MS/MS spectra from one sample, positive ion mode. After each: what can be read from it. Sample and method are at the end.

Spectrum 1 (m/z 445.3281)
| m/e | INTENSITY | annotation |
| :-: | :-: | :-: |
| 400.2706 | 100 | C21H38NO6+ (loss of C2H7N) |
| 106.0504 | 98 | C3H8NO3+ |
| 382.2602 | 70 | C21H36NO5+ (loss of C2H9NO) |
| 60.0452 | 40 | C2H6NO+ |
| 401.2722 | 28 |  |
| 93.0706 | 14 | C7H9+ |
| 277.2175 | 12 |  |
| 81.0705 | 10 | C6H9+ |
| 73.0292 | 9 | C3H5O2+ |
| 69.0707 | 9 | C5H9+ |
| 383.2681 | 8 |  |
| 364.2477 | 7 |  |
| 79.0548 | 7 | C6H7+ |
| 88.0401 | 7 | C3H6NO2+ |
| 129.8524 | 7 |  |
| 107.0864 | 7 | C8H11+ |
| 380.2305 | 6 |  |
| 109.1014 | 6 | C8H13+ |
| 199.0904 | 6 |  |
Annotation: Tentative composition C23H45N2O6+. RT = 1237 s

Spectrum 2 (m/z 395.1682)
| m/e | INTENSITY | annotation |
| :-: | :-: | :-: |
| 395.1689 | 100 | C18H28NaO8+ precursor |
| 101.0602 | 3 | C5H9O2+ |
| 87.0447 | 2 | C4H7O2+ |
| 378.2611 | 2 |  |
| 74.0608 | 1 |  |
Annotation: Tentative composition C18H28NaO8+. RT = 1174 s

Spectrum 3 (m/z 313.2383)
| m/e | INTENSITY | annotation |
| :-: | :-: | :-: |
| 295.2271 | 100 |  |
| 277.2172 | 88 | C18H29O2+ (loss of 2 H2O) |
| 93.0706 | 68 | C7H9+ |
| 67.0551 | 50 | C5H7+ |
| 95.0865 | 50 | C7H11+ |
| 177.0551 | 49 |  |
| 135.1173 | 49 | C10H15+ |
| 109.1016 | 48 | C8H13+ |
| 81.0706 | 46 | C6H9+ |
| 107.0859 | 46 | C8H11+ |
| 296.2301 | 45 |  |
| 83.0861 | 33 | C6H11+ |
| 121.1017 | 32 | C9H13+ |
| 278.2200 | 32 |  |
| 69.0706 | 30 | C5H9+ |
| 145.0287 | 26 |  |
| 97.1017 | 26 | C7H13+ |
| 313.2362 | 26 | C18H33O4+ precursor |
| 79.0551 | 22 | C6H7+ |
| 125.0965 | 14 | C8H13O+ |
| 71.0862 | 12 | C5H11+ |
| 121.0653 | 12 | C8H9O+ |
| 90.0557 | 12 |  |
| 91.0548 | 12 | C7H7+ |
| 119.0860 | 11 | C9H11+ |
| 147.1177 | 11 | C11H15+ |
| 259.2053 | 11 |  |
| 133.1018 | 11 | C10H13+ |
Annotation: Composition C18H33O4+; not identified further. RT = 1165 s

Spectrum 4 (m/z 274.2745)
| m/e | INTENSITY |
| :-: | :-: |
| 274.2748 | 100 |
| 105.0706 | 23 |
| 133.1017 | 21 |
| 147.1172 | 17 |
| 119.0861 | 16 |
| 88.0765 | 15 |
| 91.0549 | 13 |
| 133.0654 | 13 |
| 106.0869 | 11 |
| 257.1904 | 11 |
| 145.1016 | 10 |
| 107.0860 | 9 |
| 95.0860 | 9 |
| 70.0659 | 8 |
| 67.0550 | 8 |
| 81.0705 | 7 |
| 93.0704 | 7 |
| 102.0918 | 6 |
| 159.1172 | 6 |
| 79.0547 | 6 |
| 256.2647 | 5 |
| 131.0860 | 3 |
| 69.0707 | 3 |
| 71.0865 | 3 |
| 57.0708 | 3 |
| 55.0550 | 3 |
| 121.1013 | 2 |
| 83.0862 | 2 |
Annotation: Composition C16H36NO2+; not identified further. RT = 1142 s

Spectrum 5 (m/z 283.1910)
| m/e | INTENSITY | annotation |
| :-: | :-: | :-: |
| 89.0605 | 100 |  |
| 114.9619 | 87 |  |
| 90.0557 | 56 |  |
| 133.0866 | 42 |  |
| 81.0707 | 33 | C6H9+ |
| 67.0551 | 30 | C5H7+ |
| 93.0705 | 29 | C7H9+ |
| 69.0706 | 26 | C5H9+ |
| 95.0862 | 25 | C7H11+ |
| 135.1171 | 17 | C10H15+ |
| 171.0243 | 16 |  |
| 265.1813 | 15 | C16H25O3+ (loss of H2O) |
| 107.0863 | 14 | C8H11+ |
| 147.0447 | 10 | C9H7O2+ |
| 97.0659 | 9 | C6H9O+ |
| 238.1807 | 8 |  |
| 83.0862 | 7 | C6H11+ |
| 239.1487 | 7 |  |
| 79.0550 | 7 | C6H7+ |
| 121.1013 | 7 | C9H13+ |
| 177.1129 | 7 |  |
| 121.0653 | 6 | C8H9O+ |
| 113.0604 | 6 | C6H9O2+ |
| 109.1011 | 6 | C8H13+ |
| 266.1780 | 6 |  |
| 85.0656 | 6 | C5H9O+ |
| 71.0500 | 6 | C4H7O+ |
| 265.2165 | 6 |  |
Annotation: Likely formula C16H26O4 ([M+H]+, ion C16H27O4+). RT = 1221 s

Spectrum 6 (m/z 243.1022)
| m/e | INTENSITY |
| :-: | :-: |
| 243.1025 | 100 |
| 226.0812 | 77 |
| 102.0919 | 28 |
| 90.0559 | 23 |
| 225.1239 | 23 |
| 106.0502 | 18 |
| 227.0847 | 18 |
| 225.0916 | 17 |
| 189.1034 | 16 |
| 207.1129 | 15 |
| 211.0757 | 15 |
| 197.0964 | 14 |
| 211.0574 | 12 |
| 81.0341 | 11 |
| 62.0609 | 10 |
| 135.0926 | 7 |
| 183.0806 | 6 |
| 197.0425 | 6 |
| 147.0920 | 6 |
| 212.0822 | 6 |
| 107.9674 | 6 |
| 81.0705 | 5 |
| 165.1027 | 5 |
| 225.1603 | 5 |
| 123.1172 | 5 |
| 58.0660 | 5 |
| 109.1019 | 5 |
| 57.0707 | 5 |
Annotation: Precursor loses H2O to 225.0916, CH4O to 211.0757, CH2O2 to 197.0964. Low-mass fragments fit 165.1027 C9H13N2O+, 147.0920 C9H11N2+, 135.0926 C8H11N2+, 106.0502 C3H8NO3+, 102.0919 C5H12NO+, 90.0559 C3H8NO2+, 81.0705 C6H9+, 81.0341 C5H5O+, 57.0707 C4H9+. RT = 1208 s

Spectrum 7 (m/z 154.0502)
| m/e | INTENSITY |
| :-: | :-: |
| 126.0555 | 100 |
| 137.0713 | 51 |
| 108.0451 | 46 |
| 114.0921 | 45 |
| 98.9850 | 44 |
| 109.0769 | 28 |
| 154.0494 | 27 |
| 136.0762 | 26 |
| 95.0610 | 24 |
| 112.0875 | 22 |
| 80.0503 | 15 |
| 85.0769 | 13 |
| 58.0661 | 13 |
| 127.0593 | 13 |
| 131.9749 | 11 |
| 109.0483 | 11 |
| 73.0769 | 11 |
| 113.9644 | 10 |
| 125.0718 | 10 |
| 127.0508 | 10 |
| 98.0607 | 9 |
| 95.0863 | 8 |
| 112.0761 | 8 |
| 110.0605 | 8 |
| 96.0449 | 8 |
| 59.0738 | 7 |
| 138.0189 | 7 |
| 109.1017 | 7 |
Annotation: Likely formula C7H7NO3 ([M+H]+, ion C7H8NO3+). Some main peaks are unassigned, so the spectrum may be mixed. RT = 1148 s

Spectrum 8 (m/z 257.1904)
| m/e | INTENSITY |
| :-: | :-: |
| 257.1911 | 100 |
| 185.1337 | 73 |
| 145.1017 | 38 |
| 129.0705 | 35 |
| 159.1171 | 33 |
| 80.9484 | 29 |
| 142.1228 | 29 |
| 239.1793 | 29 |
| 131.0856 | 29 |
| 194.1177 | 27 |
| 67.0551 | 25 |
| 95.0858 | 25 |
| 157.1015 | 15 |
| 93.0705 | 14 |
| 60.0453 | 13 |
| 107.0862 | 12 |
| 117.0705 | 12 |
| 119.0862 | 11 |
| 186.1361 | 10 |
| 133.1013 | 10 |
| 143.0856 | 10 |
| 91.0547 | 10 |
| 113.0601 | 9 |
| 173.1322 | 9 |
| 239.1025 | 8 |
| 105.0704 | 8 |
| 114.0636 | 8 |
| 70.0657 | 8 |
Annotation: Low-mass fragments fit 157.1015 C12H13+, 145.1017 C11H13+, 129.0705 C10H9+, 119.0862 C9H11+, 117.0705 C9H9+, 107.0862 C8H11+, 105.0704 C8H9+, 95.0858 C7H11+, 93.0705 C7H9+, 91.0547 C7H7+. RT = 1136 s

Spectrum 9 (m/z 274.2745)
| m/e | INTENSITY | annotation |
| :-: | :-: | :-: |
| 274.2749 | 100 | C16H36NO2+ precursor |
| 212.2379 | 65 | C14H30N+ (loss of C2H6O2) |
| 213.2413 | 13 |  |
| 57.0708 | 6 | C4H9+ |
| 58.0661 | 5 | C3H8N+ |
| 88.0765 | 4 | C4H10NO+ |
| 71.0864 | 4 | C5H11+ |
| 106.0870 | 3 | C4H12NO2+ |
| 70.0660 | 2 |  |
| 256.2645 | 2 |  |
| 85.1017 | 2 |  |
Annotation: Tentatively Lauryldiethanolamine, CCCCCCCCCCCCN(CCO)CCO or a related isomer (C16H35NO2, [M+H]+). Class: Organonitrogen compounds. RT = 1187 s.
Candidates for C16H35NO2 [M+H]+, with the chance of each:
  Lauryldiethanolamine, CCCCCCCCCCCCN(CCO)CCO 0.67
  not listed 0.33

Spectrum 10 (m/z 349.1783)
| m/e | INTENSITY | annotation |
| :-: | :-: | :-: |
| 349.1775 | 100 | C18H30KO4+ precursor |
| 151.0966 | 4 | C6H15O4+ |
| 83.9774 | 3 |  |
Annotation: Likely formula C18H30O4 ([M+K]+, ion C18H30KO4+). This ion alone may not settle the call. RT = 1241 s

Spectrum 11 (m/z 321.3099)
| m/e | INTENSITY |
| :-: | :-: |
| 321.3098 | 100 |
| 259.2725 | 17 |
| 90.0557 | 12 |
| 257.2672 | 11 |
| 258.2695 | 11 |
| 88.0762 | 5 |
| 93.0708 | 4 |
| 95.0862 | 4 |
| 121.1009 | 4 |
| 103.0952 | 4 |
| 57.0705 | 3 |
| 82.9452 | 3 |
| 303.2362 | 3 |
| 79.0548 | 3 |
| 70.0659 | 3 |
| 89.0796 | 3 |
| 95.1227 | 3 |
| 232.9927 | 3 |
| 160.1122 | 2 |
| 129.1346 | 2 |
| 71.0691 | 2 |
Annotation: Low-mass fragments fit 95.0862 C7H11+, 93.0708 C7H9+, 90.0557 C3H8NO2+, 88.0762 C4H10NO+, 79.0548 C6H7+, 70.0659 C4H8N+, 57.0705 C4H9+. Often a marker: 70.0659 (proline immonium); isomers are possible. RT = 1182 s

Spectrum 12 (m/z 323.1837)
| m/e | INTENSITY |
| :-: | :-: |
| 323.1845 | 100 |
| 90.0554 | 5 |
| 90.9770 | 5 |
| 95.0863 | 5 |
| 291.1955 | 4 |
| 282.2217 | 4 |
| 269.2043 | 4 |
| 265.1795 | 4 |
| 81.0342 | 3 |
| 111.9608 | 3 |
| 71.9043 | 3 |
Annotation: Tentative composition C16H28NaO5+. This ion alone may not settle the call. RT = 1214 s

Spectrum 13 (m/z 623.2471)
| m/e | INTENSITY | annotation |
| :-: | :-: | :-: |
| 623.2485 | 100 | C32H40NaO11+ precursor |
| 413.1573 | 26 |  |
| 216.0760 | 23 | C11H13NaO3+• |
| 189.0528 | 14 | C9H10NaO3+ |
| 215.0684 | 14 | C11H12NaO3+ |
| 141.0914 | 11 | C8H13O2+ |
| 69.0343 | 9 | C4H5O+ |
| 229.0846 | 9 | C12H14NaO3+ |
| 233.0798 | 9 | C11H14NaO4+ |
| 399.1445 | 8 | C20H24NaO7+ |
| 217.0818 | 3 |  |
| 414.1628 | 3 |  |
| 400.1470 | 3 |  |
| 202.0612 | 3 | C10H11NaO3+• |
| 426.1656 | 2 |  |
| 201.0526 | 2 | C10H10NaO3+ |
| 450.9513 | 2 |  |
| 90.9775 | 2 |  |
Annotation: Likely formula C32H40O11 ([M+Na]+, ion C32H40NaO11+). RT = 1172 s

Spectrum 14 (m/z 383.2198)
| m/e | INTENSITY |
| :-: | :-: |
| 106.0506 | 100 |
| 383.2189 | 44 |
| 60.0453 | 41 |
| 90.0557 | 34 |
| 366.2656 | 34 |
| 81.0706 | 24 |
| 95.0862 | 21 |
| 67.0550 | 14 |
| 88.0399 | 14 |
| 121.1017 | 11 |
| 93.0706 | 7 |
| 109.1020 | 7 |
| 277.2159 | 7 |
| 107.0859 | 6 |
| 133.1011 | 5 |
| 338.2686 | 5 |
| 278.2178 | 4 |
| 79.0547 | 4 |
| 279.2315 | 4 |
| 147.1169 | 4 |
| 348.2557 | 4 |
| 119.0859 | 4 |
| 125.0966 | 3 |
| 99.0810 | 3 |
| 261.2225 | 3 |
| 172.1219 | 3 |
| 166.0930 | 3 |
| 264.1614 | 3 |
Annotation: Low-mass fragments fit 121.1017 C9H13+, 109.1020 C8H13+, 107.0859 C8H11+, 106.0506 C3H8NO3+, 95.0862 C7H11+, 93.0706 C7H9+, 90.0557 C3H8NO2+, 88.0399 C3H6NO2+, 81.0706 C6H9+, 67.0550 C5H7+. RT = 1181 s

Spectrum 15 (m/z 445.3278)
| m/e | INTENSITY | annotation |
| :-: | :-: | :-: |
| 382.2609 | 100 | C21H36NO5+ (loss of C2H9NO) |
| 106.0506 | 98 | C3H8NO3+ |
| 400.2701 | 75 |  |
| 295.2288 | 48 | C18H31O3+ |
| 60.0452 | 40 | C2H6NO+ |
| 277.2176 | 36 |  |
| 415.2256 | 26 |  |
| 401.2716 | 25 |  |
| 383.2612 | 13 |  |
| 81.0705 | 11 | C6H9+ |
| 88.0400 | 10 | C3H6NO2+ |
| 107.0860 | 10 | C8H11+ |
| 93.0703 | 9 | C7H9+ |
| 364.2472 | 7 |  |
| 327.6878 | 7 |  |
| 352.8372 | 7 |  |
| 74.0607 | 7 | C3H8NO+ |
| 67.0550 | 7 | C5H7+ |
| 121.1013 | 7 | C9H13+ |
| 82.0742 | 7 |  |
| 382.2232 | 6 |  |
| 82.0226 | 6 |  |
| 149.1550 | 6 |  |
| 66.0891 | 5 |  |
| 85.0647 | 5 | C5H9O+ |
Annotation: Tentative composition C23H45N2O6+. RT = 1170 s

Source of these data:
Organism: Cyrtopodium glutiniferum
Acquired on: Q Exactive Plus
Preparation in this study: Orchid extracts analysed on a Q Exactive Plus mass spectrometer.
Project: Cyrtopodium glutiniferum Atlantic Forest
